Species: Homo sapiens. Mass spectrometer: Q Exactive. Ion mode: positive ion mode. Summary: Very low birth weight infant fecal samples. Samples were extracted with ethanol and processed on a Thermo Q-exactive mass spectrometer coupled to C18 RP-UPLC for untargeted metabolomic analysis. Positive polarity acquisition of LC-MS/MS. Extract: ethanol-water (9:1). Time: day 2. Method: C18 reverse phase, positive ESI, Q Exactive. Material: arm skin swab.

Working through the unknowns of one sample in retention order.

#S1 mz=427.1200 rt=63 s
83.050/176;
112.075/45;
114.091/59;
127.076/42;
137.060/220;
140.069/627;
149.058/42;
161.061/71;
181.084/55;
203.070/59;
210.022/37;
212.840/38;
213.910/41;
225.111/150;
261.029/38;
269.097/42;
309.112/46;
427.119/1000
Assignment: Best ion formula, uncertain: C17H24NaO11+. Another ion of the same compound would help confirm this.

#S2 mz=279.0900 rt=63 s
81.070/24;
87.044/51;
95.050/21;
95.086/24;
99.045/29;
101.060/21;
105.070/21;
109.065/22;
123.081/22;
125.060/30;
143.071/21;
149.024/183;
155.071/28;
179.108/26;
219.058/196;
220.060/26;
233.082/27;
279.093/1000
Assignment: Small ions: 155.071 C8H11O3+, 143.071 C7H11O3+, 125.060 C7H9O2+, 105.070 C8H9+, 95.086 C7H11+, 87.044 C4H7O2+, 81.070 C6H9+. Candidate ion formulas, none certain: C12H12FN4O3+ 0.24. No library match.

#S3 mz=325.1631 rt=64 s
59.050/59 <C3H7O+>;
61.030/11;
71.049/11 <C4H7O+>;
79.934/10;
83.049/14 <C5H7O+>;
85.065/18 <C5H9O+>;
97.065/18 <C6H9O+>;
127.076/14 <C7H11O2+>;
141.092/14 <C8H13O2+>;
170.189/15;
177.081/13;
303.966/15;
307.152/20 <C15H24NaO5+ (H2O lost)>;
325.163/1000 <C15H26NaO6+ precursor>
Assignment: Best ion formula, uncertain: C15H26NaO6+. A better scan would help confirm this.

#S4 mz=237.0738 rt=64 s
59.050/87 <C3H7O+>;
83.049/57 <C5H7O+>;
87.044/338 <C4H7O2+>;
95.049/71 <C6H7O+>;
95.085/73 <C7H11+>;
99.044/66 <C5H7O2+>;
109.065/70 <C7H9O+>;
135.081/51;
137.060/66 <C8H9O2+>;
152.070/69;
155.107/145;
173.096/55;
191.071/59;
192.102/60;
201.076/63 <C9H13O5+ (CHNa lost)>;
213.923/90;
219.103/65;
237.074/1000 <C10H14NaO5+ precursor>
Assignment: Best ion formula, uncertain: C10H14NaO5+.

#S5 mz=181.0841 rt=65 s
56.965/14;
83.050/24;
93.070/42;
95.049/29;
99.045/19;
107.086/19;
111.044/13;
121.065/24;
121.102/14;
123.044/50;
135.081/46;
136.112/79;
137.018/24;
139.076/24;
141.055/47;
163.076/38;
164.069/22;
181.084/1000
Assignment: Best ion formula, uncertain: C8H14NaO3+.

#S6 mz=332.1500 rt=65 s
105.034/90 <C7H5O+>;
125.060/13;
137.060/521 <C8H9O2+>;
149.060/1000 <C9H9O2+>;
150.063/83;
151.040/72 <C8H7O3+>;
153.055/32;
163.041/11;
167.071/582 <C9H11O3+>;
283.097/11;
288.099/16
Assignment: Best ion formula, uncertain: C18H22NO5+. A better scan would help confirm this.

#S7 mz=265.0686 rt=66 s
71.050/42 <C4H7O+>;
81.070/41 <C6H9+>;
83.050/38 <C5H7O+>;
95.049/37 <C6H7O+>;
95.086/38 <C7H11+>;
99.044/51 <C5H7O2+>;
109.065/47 <C7H9O+>;
115.075/45 <C6H11O2+>;
122.072/310;
137.060/131 <C8H9O2+>;
144.048/52;
149.096/114;
151.076/45 <C9H11O2+>;
165.092/37;
173.060/43 <C11H9O2+ (H5NaO4 lost)>;
183.101/39;
229.107/51;
265.068/1000 <C11H14NaO6+ precursor>
Assignment: Ion C11H14NaO6+, likely [M+Na]+ of C11H14O6; structure open. A better scan would help confirm this.

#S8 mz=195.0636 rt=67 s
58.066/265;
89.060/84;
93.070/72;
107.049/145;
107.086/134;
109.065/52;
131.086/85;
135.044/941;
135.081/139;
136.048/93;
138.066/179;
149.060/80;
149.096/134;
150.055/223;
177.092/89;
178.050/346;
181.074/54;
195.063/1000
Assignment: Best ion formula, uncertain: C8H12NaO4+. A better scan would help confirm this.

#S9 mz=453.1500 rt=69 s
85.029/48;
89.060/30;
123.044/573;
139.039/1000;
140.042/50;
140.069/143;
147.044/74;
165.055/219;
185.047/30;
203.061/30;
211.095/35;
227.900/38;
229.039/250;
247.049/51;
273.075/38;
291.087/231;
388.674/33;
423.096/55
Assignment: Formula: undetermined. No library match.

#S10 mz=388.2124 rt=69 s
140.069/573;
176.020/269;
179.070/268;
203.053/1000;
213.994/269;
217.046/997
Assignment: Best ion formula, uncertain: C22H30NO5+. A better scan would help confirm this.

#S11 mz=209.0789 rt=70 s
71.050/121 <C4H7O+>;
81.070/167 <C6H9+>;
96.045/104;
99.044/148 <C5H7O2+>;
107.086/100 <C8H11+>;
109.065/331 <C7H9O+>;
123.081/233;
127.076/219 <C7H11O2+ (C2H3NaO2 lost)>;
135.081/120;
145.086/142 <C7H13O3+ (C2HNaO lost)>;
149.060/165 <C9H9O2+ (H5NaO2 lost)>;
149.097/154;
151.076/382 <C9H11O2+ (H3NaO2 lost)>;
151.112/135;
155.107/207;
163.075/104;
191.107/98;
209.079/1000 <C9H14NaO4+ precursor>
Assignment: Ion C9H14NaO4+, likely [M+Na]+ of C9H14O4; structure open. Another ion of the same compound would help confirm this.

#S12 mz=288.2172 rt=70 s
87.044/37;
95.049/114 <C6H7O+>;
104.107/83 <C5H14NO+>;
111.044/40 <C6H7O2+>;
123.044/1000 <C7H7O2+>;
123.080/44;
127.076/40;
135.044/98 <C8H7O2+>;
139.039/401 <C7H7O3+>;
139.112/45 <C9H15O+>;
147.117/96 <C11H15+>;
151.039/82;
163.039/187;
187.039/44;
189.128/364 <C13H17O+ (C2H13NO3 lost)>;
207.103/40;
207.139/37;
288.217/155 <C15H30NO4+ precursor>
Assignment: Best ion formula, uncertain: C15H30NO4+. A better scan would help confirm this.

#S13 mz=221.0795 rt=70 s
83.049/90 <C5H7O+>;
87.044/117 <C4H7O2+>;
90.977/87;
97.065/234 <C6H9O+>;
99.044/116 <C5H7O2+>;
109.065/69 <C7H9O+>;
125.060/259 <C7H9O2+ (C3H5NaO2 lost)>;
133.065/41 <C9H9O+ (CH5NaO3 lost)>;
137.060/64 <C8H9O2+ (C2H5NaO2 lost)>;
139.076/43 <C8H11O2+ (C2H3NaO2 lost)>;
141.091/80 <C8H13O2+ (C2HNaO2 lost)>;
143.071/201 <C7H11O3+ (C3H3NaO lost)>;
161.060/88 <C10H9O2+ (H5NaO2 lost)>;
161.096/44;
175.075/83;
179.071/71 <C10H11O3+ (H3NaO lost)>;
193.086/43;
221.079/1000 <C10H14NaO4+ precursor>
Assignment: Best ion formula, uncertain: C10H14NaO4+.
Structure candidates for C10H14O4 [M+Na]+, most likely first: 3,4-diacetylhexane-2,5-dione, CC(=O)C(C(C)=O)C(C(C)=O)C(C)=O 0.10; other 0.90

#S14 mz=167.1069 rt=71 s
79.055/190 <C6H7+ (C4H8O2 lost)>;
81.070/227 <C6H9+ (C4H6O2 lost)>;
84.960/1000;
85.065/492 <C5H9O+ (C5H6O lost)>;
93.070/207 <C7H9+ (C3H6O2 lost)>;
95.049/130 <C6H7O+ (C4H8O lost)>;
95.086/154 <C7H11+ (C3H4O2 lost)>;
102.970/230;
107.086/626 <C8H11+ (C2H4O2 lost)>;
109.065/863 <C7H9O+ (C3H6O lost)>;
110.060/166;
121.101/325;
123.081/246;
124.084/159;
125.096/280;
131.086/243 <C10H11+ (2 H2O lost)>;
149.097/297 <C10H13O+ (H2O lost)>;
167.107/425 <C10H15O2+ precursor>
Assignment: Ion C10H15O2+, likely [M+H]+ of C10H14O2; structure open.

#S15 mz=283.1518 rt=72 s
71.050/9 <C4H7O+>;
81.070/6 <C6H9+>;
89.060/8 <C4H9O2+>;
95.049/8 <C6H7O+>;
99.044/19 <C5H7O2+>;
123.043/5 <C5H8NaO2+>;
123.081/6;
139.076/7 <C8H11O2+>;
166.087/7;
200.201/6;
209.080/7 <C9H14NaO4+ (C4H10O lost)>;
212.092/21;
225.076/8;
225.112/21;
265.106/20;
265.141/35 <C13H22NaO4+ (H2O lost)>;
266.146/6;
283.152/1000 <C13H24NaO5+ precursor>
Assignment: Ion C13H24NaO5+, likely [M+Na]+ of C13H24O5; structure open. A better scan would help confirm this.

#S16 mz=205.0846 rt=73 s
81.070/123 <C6H9+>;
83.086/95 <C6H11+>;
87.044/60 <C4H7O2+>;
93.070/401 <C7H9+>;
99.081/145 <C6H11O+>;
107.086/186 <C8H11+ (C2H3NaO3 lost)>;
111.080/189 <C7H11O+ (C3H3NaO2 lost)>;
123.081/148;
127.076/276 <C7H11O2+ (C3H3NaO lost)>;
135.081/145;
141.092/109 <C8H13O2+ (C2HNaO lost)>;
147.042/801 <C7H8NaO2+ (C3H6O lost)>;
151.075/214 <C9H11O2+ (CH3NaO lost)>;
153.091/163 <C9H13O2+ (CHNaO lost)>;
169.086/388 <C9H13O3+ (CHNa lost)>;
171.102/195;
187.097/100;
205.084/1000 <C10H14NaO3+ precursor>
Assignment: Best ion formula, uncertain: C10H14NaO3+.
Structure candidates for C10H14O3 [M+Na]+, most likely first: 2,2,6-trimethyl-7,7a-dihydro-3aH-1,3-benzodioxol-4-one, CC1=CC(=O)C2OC(C)(C)OC2C1 0.05; 2,2-dimethyl-4,4a,8,8a-tetrahydro-1,3-benzodioxin-5-one, CC1(C)OCC2C(=O)C=CCC2O1 0.04; 2,2,3a-trimethyl-4,7a-dihydro-1,3-benzodioxol-5-one, CC1(C)OC2C=CC(=O)CC2(C)O1 0.03; other 0.88

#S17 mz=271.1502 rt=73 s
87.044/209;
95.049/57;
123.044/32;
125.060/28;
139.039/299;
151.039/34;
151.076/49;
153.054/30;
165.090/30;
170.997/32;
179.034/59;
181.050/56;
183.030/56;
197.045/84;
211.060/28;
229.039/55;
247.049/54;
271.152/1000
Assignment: Small ions: 87.044 C4H7O2+. Formula: undetermined. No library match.

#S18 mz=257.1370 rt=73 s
71.050/44 <C4H7O+>;
95.049/48 <C6H7O+>;
99.044/63 <C5H7O2+>;
109.065/40 <C7H9O+>;
111.044/56 <C6H7O2+>;
123.081/44;
140.069/52;
151.076/38 <C9H11O2+>;
153.091/128 <C9H13O2+>;
169.086/46 <C9H13O3+ (C2H9NaO2 lost)>;
181.086/45;
193.086/39;
195.102/40;
221.082/57;
221.117/38;
239.127/168 <C11H20NaO4+ (H2O lost)>;
240.129/41;
257.136/1000 <C11H22NaO5+ precursor>
Assignment: Best ion formula, uncertain: C11H22NaO5+.

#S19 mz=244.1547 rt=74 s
95.049/231 <C6H7O+>;
99.044/154 <C5H7O2+>;
107.086/118 <C8H11+>;
109.065/209 <C7H9O+>;
123.044/209 <C7H7O2+>;
123.081/139;
137.060/146;
140.047/651 <C7H8O3+•>;
149.096/160 <C10H13O+ (C2H9NO3 lost)>;
151.076/121 <C9H11O2+ (C3H11NO2 lost)>;
155.071/1000 <C8H11O3+ (C4H11NO lost)>;
156.074/159;
165.055/169;
181.050/608;
193.050/272;
197.081/124;
207.065/268;
225.077/161
Assignment: Ion C12H22NO4+, likely [M+NH4]+ of C12H18O4; structure open.

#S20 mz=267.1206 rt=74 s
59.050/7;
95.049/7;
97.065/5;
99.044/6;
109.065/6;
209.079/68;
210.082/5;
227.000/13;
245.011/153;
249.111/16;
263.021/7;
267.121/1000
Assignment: Ion C12H20NaO5+, likely [M+Na]+ of C12H20O5; structure open.

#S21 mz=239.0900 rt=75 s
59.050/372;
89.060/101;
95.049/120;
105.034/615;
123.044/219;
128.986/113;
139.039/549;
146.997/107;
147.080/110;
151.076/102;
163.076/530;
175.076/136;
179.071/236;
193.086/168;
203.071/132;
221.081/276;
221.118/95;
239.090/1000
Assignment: Small ions: 89.060 C4H9O2+, 59.050 C3H7O+. Candidate ion formulas, none certain: C6H16N4O4P+ 0.39. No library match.

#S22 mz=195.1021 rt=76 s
58.066/247;
93.070/106 <C7H9+>;
105.070/141 <C8H9+ (C3H6O3 lost)>;
107.049/75 <C7H7O+ (C4H8O2 lost)>;
107.086/521 <C8H11+ (C3H4O3 lost)>;
121.101/152;
131.086/271 <C10H11+ (CH2O2 + H2O lost)>;
133.101/106 <C10H13+ (CH2O3 lost)>;
135.044/771 <C8H7O2+ (C3H8O lost)>;
135.081/376;
136.048/92;
138.066/141;
149.097/503 <C10H13O+ (CH2O2 lost)>;
150.055/203;
153.091/194 <C9H13O2+ (C2H2O lost)>;
177.091/433 <C11H13O2+ (H2O lost)>;
178.050/301;
195.102/1000 <C11H15O3+ precursor>
Assignment: Ion C11H15O3+, likely [M+H]+ of C11H14O3; structure open.
Structure candidates for C11H14O3 [M+H]+, most likely first: Galiellalactone, CC1C=C2C(=O)OC3CCC(C1)C23O 0.18; Dehydrololiolide, (R)-, CC1(C)CC(=O)CC2(C)OC(=O)C=C12 0.06; 4a,5-dimethyl-4,5,6,7-tetrahydroisochromene-1,3-dione, CC1CCC=C2C(=O)OC(=O)CC21C 0.04; 8-methyl-2-oxatricyclo[6.3.0.01,5]undecane-3,9-dione, CC12CCC3CC(=O)OC31CCC2=O 0.03; other 0.69

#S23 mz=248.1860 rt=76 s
81.070/129 <C6H9+>;
85.065/356 <C5H9O+>;
107.086/247 <C8H11+>;
111.081/136 <C7H11O+>;
121.101/182;
125.096/580;
135.081/280;
141.055/281;
149.096/158 <C10H13O+ (C2H13NO3 lost)>;
153.091/375 <C9H13O2+ (C3H13NO2 lost)>;
167.071/133;
167.107/698 <C10H15O2+ (C2H11NO2 lost)>;
171.102/193 <C9H15O3+ (C3H11NO lost)>;
177.091/145;
185.118/206 <C10H17O3+ (C2H9NO lost)>;
195.102/1000;
196.105/131;
213.113/272
Assignment: Ion C12H26NO4+, likely [M+NH4]+ of C12H22O4; structure open.

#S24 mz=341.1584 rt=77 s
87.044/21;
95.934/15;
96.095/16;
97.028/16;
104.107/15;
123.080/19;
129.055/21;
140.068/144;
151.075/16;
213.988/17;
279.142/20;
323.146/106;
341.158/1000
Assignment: Small ions: 104.107 C5H14NO+, 87.044 C4H7O2+. Candidate ion formulas, none certain: C16H22N4NaO3+ 0.12. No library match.

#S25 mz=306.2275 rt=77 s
81.070/110 <C6H9+>;
83.049/269 <C5H7O+>;
95.049/625 <C6H7O+>;
99.044/289 <C5H7O2+>;
101.060/92 <C5H9O2+>;
107.086/233 <C8H11+>;
123.045/108 <C7H7O2+>;
125.060/93 <C7H9O2+>;
139.039/257 <C7H7O3+>;
149.097/344 <C10H13O+>;
153.091/1000 <C9H13O2+>;
154.094/104;
167.107/137 <C10H15O2+>;
207.102/88;
207.138/294 <C13H19O2+ (C2H13NO3 lost)>;
225.149/293 <C13H21O3+ (C2H11NO2 lost)>;
243.160/105 <C13H23O4+ (C2H9NO lost)>;
253.108/236
Assignment: Best ion formula, uncertain: C15H32NO5+.
